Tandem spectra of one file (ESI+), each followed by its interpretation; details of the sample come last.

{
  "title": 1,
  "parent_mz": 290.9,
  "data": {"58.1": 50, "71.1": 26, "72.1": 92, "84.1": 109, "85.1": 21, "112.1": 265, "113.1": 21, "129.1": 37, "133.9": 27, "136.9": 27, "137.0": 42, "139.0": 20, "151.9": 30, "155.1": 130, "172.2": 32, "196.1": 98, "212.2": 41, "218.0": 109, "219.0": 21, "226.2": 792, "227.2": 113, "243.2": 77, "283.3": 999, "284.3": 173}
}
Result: Likely inorganic or metal-containing ion. A better scan would help confirm this. Estimated probability 0.78. tR 20.9 min.

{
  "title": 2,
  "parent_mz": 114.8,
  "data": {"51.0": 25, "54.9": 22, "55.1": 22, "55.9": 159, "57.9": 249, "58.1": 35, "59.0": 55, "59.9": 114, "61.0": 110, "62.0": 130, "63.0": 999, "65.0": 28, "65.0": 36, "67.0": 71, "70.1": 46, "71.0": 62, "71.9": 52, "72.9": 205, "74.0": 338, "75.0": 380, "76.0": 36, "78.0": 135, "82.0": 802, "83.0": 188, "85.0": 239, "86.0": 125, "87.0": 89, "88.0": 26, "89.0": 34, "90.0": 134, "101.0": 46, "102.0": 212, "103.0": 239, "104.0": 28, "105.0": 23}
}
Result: Likely inorganic or metal-containing ion. A better scan would help confirm this. Estimated probability 0.78. tR 20.9 min.

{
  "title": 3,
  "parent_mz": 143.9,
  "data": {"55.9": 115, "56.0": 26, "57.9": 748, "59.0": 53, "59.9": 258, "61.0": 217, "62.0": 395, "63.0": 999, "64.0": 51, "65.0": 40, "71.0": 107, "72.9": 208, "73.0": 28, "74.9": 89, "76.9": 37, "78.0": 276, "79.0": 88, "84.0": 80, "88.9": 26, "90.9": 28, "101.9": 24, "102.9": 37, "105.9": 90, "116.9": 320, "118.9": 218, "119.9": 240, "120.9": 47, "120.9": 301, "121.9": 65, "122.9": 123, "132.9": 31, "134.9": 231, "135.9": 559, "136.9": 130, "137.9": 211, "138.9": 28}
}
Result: Likely inorganic or metal-containing ion. Estimated probability 0.80. tR 20.9 min.

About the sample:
Source: Brachypodium distachyon
Mass spectrometer: TripleTOF 6600
Preparation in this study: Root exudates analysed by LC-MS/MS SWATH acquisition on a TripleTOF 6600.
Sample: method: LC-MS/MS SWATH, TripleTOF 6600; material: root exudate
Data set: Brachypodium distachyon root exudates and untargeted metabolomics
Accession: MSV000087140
